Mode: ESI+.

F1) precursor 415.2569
57.0704 = 6 <C4H9+> / 71.0859 = 12 <C5H11+> / 79.9055 = 5 / 87.8790 = 5 / 90.9768 = 9 / 95.0856 = 6 <C7H11+> / 111.0441 = 7 <C6H7O2+> / 119.1129 = 5 / 129.0550 = 17 <C6H9O3+> / 130.0318 = 5 / 147.0657 = 10 <C6H11O4+> / 162.0799 = 7 <C9H10N2O+•> / 168.2030 = 6 / 192.1259 = 5 <C11H16N2O+•> / 230.9489 = 5 / 274.7779 = 5 / 288.0862 = 6 / 313.7516 = 5 / 368.9577 = 6 / 389.4290 = 7 / 415.2572 = 100 <precursor>
Best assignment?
Likely formula C22H36N2O4 ([M+Na]+, ion C22H36N2NaO4+). Another ion of the same compound would help confirm this. It comes off at 218 s.

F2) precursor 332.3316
58.0657 = 7 <C3H8N+> / 80.9480 = 2 / 91.0543 = 3 / 119.0859 = 100 <C9H11+> / 120.0892 = 9 / 128.9538 = 8 / 212.2378 = 16 <C14H30N+> / 213.2410 = 2 / 332.3315 = 44 <precursor>
Best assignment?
Ion formula probably C23H42N+. A better scan would help confirm this. It comes off at 315 s.

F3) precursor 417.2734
55.0547 = 4 <C4H7+> / 85.1014 = 5 <C6H13+> / 87.8908 = 4 / 90.9767 = 7 / 109.1015 = 5 <C8H13+> / 111.0441 = 9 <C6H7O2+> / 122.0805 = 4 <C4H12NO3+> / 129.0550 = 16 <C6H9O3+> / 147.0655 = 9 <C6H11O4+> / 174.0740 = 4 <C5H13NNaO4+> / 183.1023 = 7 <C10H15O3+> / 201.1131 = 22 <C10H17O4+> / 207.1735 = 4 / 212.7583 = 4 / 218.0346 = 3 / 219.1394 = 4 / 401.2172 = 6 / 417.2728 = 100 <precursor>
Best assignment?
Ion formula probably C22H38N2NaO4+. Another ion of the same compound would help confirm this. It comes off at 225 s.

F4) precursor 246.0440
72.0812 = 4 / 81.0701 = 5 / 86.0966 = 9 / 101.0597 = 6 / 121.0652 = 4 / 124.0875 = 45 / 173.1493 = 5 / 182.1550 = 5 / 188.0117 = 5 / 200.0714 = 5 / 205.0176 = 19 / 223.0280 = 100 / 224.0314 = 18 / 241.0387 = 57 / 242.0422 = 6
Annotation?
Low-mass fragments fit 101.0597 C5H9O2+. No confident formula. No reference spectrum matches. It comes off at 161 s.

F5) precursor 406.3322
66.9545 = 3 / 108.0448 = 7 <C6H6NO+> / 126.0554 = 17 <C6H8NO2+> / 149.0463 = 4 / 159.0797 = 4 / 167.0947 = 4 <C9H13NO2+•> / 195.1234 = 3 / 265.2001 = 4 / 304.2116 = 4 / 318.6820 = 5 / 344.2955 = 5 <C23H38NO+ loss of C2H6O2> / 371.2593 = 5 / 406.3320 = 100 <precursor>
Annotation?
Ion formula probably C25H44NO3+. It comes off at 290 s.

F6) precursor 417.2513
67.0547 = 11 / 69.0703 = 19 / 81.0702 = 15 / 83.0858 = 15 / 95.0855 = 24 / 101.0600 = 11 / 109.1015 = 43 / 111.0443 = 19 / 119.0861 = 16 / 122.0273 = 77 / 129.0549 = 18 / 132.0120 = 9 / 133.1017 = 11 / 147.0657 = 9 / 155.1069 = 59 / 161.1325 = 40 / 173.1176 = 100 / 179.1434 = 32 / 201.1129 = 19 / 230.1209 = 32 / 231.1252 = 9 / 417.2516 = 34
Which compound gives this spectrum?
Low-mass fragments fit 173.1176 C9H17O3+, 161.1325 C12H17+, 155.1069 C9H15O2+, 147.0657 C6H11O4+, 133.1017 C10H13+, 129.0549 C6H9O3+, 119.0861 C9H11+, 111.0443 C6H7O2+, 109.1015 C8H13+, 101.0600 C5H9O2+, 95.0855 C7H11+, 83.0858 C6H11+, 81.0702 C6H9+, 69.0703 C5H9+, 67.0547 C5H7+. No confident formula. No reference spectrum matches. It comes off at 233 s.

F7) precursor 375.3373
91.0543 = 2 / 136.1125 = 2 / 183.1748 = 2 / 240.2323 = 100 <C15H30NO+> / 241.2358 = 17 / 375.3372 = 10 <precursor>
Which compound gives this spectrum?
[M]+ of C24H43N2O; probably benzyl-[3-(dodecanoylamino)propyl]-dimethylazanium, CCCCCCCCCCCC(=O)NCCC[N+](C)(C)Cc1ccccc1 or a near isomer. It comes off at 274 s.
Ranked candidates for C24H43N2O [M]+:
  benzyl-[3-(dodecanoylamino)propyl]-dimethylazanium, CCCCCCCCCCCC(=O)NCCC[N+](C)(C)Cc1ccccc1, p=0.73
  not listed, p=0.27

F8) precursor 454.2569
59.9864 = 6 / 78.8825 = 6 / 89.0599 = 14 / 91.8875 = 7 / 143.1454 = 6 / 165.0915 = 9 <C10H13O2+> / 172.0406 = 7 <C10H6NO2+> / 187.2081 = 7 / 195.1026 = 6 <C11H15O3+> / 209.0791 = 7 <C9H14NaO4+> / 211.9395 = 7 / 243.7641 = 7 / 283.1754 = 7 / 349.0843 = 8 / 436.2463 = 23 <C25H35NNaO4+ loss of H2O> / 437.2505 = 10 / 454.2568 = 100 <precursor>
Annotation?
Likely formula C25H37NO5 ([M+Na]+, ion C25H37NNaO5+). Another ion of the same compound would help confirm this. It comes off at 345 s.

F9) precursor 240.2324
67.0547 = 5 <C5H7+> / 73.0287 = 6 / 74.8993 = 5 / 83.0858 = 9 <C6H11+> / 85.0648 = 5 <C5H9O+> / 89.0597 = 7 / 90.0604 = 6 / 91.0543 = 6 <C7H7+> / 95.0855 = 11 <C7H11+> / 98.9870 = 5 / 100.1122 = 25 <C6H14N+> / 123.0806 = 14 <C8H11O+> / 126.1280 = 8 <C8H16N+> / 139.0759 = 5 / 143.1545 = 6 / 155.0707 = 7 / 167.1545 = 7 / 202.7692 = 6 / 211.7815 = 5 / 214.2576 = 6 / 240.2323 = 100 <precursor>
Which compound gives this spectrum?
Likely formula C15H29NO ([M+H]+, ion C15H30NO+). It comes off at 275 s.

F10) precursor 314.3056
67.0546 = 17 <C5H7+> / 69.0703 = 11 <C5H9+> / 71.0859 = 18 <C5H11+> / 81.0701 = 25 <C6H9+> / 85.1014 = 27 <C6H13+> / 91.8885 = 8 / 93.0700 = 8 <C7H9+> / 95.0855 = 21 <C7H11+> / 113.0964 = 18 <C7H13O+> / 121.1016 = 8 <C9H13+> / 133.1015 = 11 <C10H13+> / 137.1328 = 10 <C10H17+> / 147.1173 = 8 <C11H15+> / 149.1329 = 8 <C11H17+> / 165.1280 = 10 <C11H17O+> / 187.1334 = 13 / 254.0569 = 9 / 261.2216 = 10 / 279.2323 = 36 / 282.0523 = 20 / 300.0632 = 14 / 314.3055 = 100 <precursor>
Which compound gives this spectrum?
Ion formula probably C19H40NO2+. This spectrum alone may not be enough to confirm it. It comes off at 248 s.

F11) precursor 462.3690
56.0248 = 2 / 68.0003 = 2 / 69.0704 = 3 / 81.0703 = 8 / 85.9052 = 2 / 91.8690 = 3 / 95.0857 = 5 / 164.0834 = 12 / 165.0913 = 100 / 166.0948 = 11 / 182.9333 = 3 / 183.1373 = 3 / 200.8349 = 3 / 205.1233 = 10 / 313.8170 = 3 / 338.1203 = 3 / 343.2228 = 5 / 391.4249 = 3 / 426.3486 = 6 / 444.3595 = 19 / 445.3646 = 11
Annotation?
Neutral losses: H2O to 444.3595. Ranked ion formulas (unconfirmed): C27H48N3O3+ (62% of fragment height). If right, neutral C27H47N3O3, [M+H]+. Assuming C27H48N3O3+: peaks explained: 444.3595 C27H46N3O2+, 426.3486 C27H44N3O+, 205.1233 C13H17O2+, 165.0913 C10H13O2+, 95.0857 C7H11+, 81.0703 C6H9+. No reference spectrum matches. It comes off at 363 s.

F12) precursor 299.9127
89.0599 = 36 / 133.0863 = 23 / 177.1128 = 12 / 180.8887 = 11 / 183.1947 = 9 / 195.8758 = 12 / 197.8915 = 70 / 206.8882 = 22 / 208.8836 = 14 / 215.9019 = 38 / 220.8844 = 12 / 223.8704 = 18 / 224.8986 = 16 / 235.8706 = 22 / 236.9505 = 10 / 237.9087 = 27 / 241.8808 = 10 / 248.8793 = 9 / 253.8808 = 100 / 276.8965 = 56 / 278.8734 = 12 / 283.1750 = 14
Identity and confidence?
Likely inorganic or metal-containing ion. It comes off at 509 s.

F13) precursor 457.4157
83.0858 = 3 / 91.0543 = 3 / 95.0857 = 2 / 136.1125 = 2 / 322.3107 = 100 <C21H40NO+> / 323.3142 = 25 / 457.4153 = 11 <precursor>
Best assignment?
[M]+ of C30H53N2O; a weak lead is CCCCCCCCC=CCCCCCCCC(=O)NCCC[N+](C)(C)Cc1ccccc1 or something close to it. It comes off at 332 s.
Ranked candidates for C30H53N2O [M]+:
  CCCCCCCCC=CCCCCCCCC(=O)NCCC[N+](C)(C)Cc1ccccc1, p=0.69
  not listed, p=0.31

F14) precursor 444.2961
67.0546 = 8 <C5H7+> / 81.0701 = 8 <C6H9+> / 83.0857 = 3 / 84.0446 = 35 <C4H6NO+> / 84.9963 = 3 / 91.8880 = 3 / 91.8904 = 4 / 93.0700 = 4 <C7H9+> / 95.0856 = 10 <C7H11+> / 102.0552 = 18 <C4H8NO2+> / 107.0856 = 6 <C8H11+> / 109.1016 = 8 <C8H13+> / 123.1170 = 5 <C9H15+> / 130.0503 = 100 <C5H8NO3+> / 131.0537 = 5 / 139.0758 = 3 / 142.9386 = 5 / 147.1167 = 3 / 148.0607 = 85 <C5H10NO4+> / 149.0642 = 5 / 279.2326 = 17 <C18H31O2+> / 410.4348 = 3
Annotation?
[M+H]+ of C23H41NO7; a weak lead is 2-(17-carboxyheptadecanoylamino)pentanedioic acid, O=C(O)CCCCCCCCCCCCCCCCC(=O)NC(CCC(=O)O)C(=O)O or something close to it. It comes off at 240 s.
Ranked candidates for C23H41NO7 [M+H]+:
  2-(17-carboxyheptadecanoylamino)pentanedioic acid, O=C(O)CCCCCCCCCCCCCCCCC(=O)NC(CCC(=O)O)C(=O)O, p=0.17
  O=C(O)CCC(NC(=O)CCCCCCCC1OC1CCCCCCCCO)C(=O)O (in silico), p=0.05
  CCCCCCC(O)CC1OC1CCCCCCCC(=O)NC(CCC(=O)O)C(=O)O (in silico), p=0.04
  not listed, p=0.74

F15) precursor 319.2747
57.0704 = 2 / 91.0543 = 2 / 127.1121 = 4 <C8H15O+> / 136.1125 = 2 / 184.1701 = 100 <C11H22NO+> / 185.1734 = 13 / 319.2747 = 11 <precursor>
What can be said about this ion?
[M]+ of C20H35N2O; best candidate, uncertain: benzyl-dimethyl-[3-(octanoylamino)propyl]azanium, CCCCCCCC(=O)NCCC[N+](C)(C)Cc1ccccc1. It comes off at 216 s.
Ranked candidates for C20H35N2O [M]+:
  benzyl-dimethyl-[3-(octanoylamino)propyl]azanium, CCCCCCCC(=O)NCCC[N+](C)(C)Cc1ccccc1, p=0.57
  benzyl-dimethyl-[2-(octanoylamino)propyl]azanium, CCCCCCCC(=O)NC(C)C[N+](C)(C)Cc1ccccc1, p=0.05
  not listed, p=0.38

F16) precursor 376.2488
70.0655 = 8 <C4H8N+> / 76.0885 = 2 / 85.0285 = 3 <C4H5O2+> / 86.0965 = 6 <C5H12N+> / 98.0603 = 2 <C5H8NO+> / 120.0812 = 2 <C8H10N+> / 132.1020 = 2 <C6H14NO2+> / 140.0710 = 3 <C7H10NO2+> / 144.8383 = 2 / 155.0217 = 2 <C6H5NO4+•> / 164.0376 = 2 / 181.8229 = 2 / 185.0595 = 2 <C12H9O2+> / 193.8648 = 2 / 229.1547 = 13 / 274.2134 = 2 / 348.2547 = 2 <C21H34NO3+ loss of CO> / 376.2486 = 100 <precursor>
What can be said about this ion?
Ion formula probably C22H34NO4+. A better scan would help confirm this. It comes off at 179 s.

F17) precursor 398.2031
57.0705 = 12 <C4H9+> / 71.0860 = 21 <C5H11+> / 81.0339 = 12 <C5H5O+> / 85.0286 = 11 <C4H5O2+> / 85.1013 = 11 <C6H13+> / 87.0444 = 7 <C4H7O2+> / 95.0495 = 14 <C6H7O+> / 99.0444 = 20 <C5H7O2+> / 100.0760 = 18 / 101.0599 = 8 <C5H9O2+> / 109.0289 = 11 <C6H5O2+> / 111.0444 = 21 <C6H7O2+> / 113.0603 = 8 <C6H9O2+> / 125.0602 = 13 <C7H9O2+> / 127.0759 = 10 <C7H11O2+> / 129.0552 = 15 <C6H9O3+> / 141.0555 = 17 <C7H9O3+> / 147.0655 = 11 <C6H11O4+> / 155.0705 = 100 <C8H11O3+> / 159.0656 = 8 <C7H11O4+> / 173.0814 = 18 <C8H13O4+> / 249.9563 = 7
What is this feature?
Likely formula C16H28O10 ([M+NH4]+, ion C16H32NO10+). It comes off at 272 s.

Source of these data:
Species: Homo sapiens
MS platform: Q Exactive
Preparation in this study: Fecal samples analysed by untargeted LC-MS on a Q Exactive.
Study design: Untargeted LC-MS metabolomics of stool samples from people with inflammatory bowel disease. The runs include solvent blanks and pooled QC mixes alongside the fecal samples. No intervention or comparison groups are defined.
Material: feces
Clinical group: inflammatory bowel disease
Project: IBD Stool Samples Metabolomics
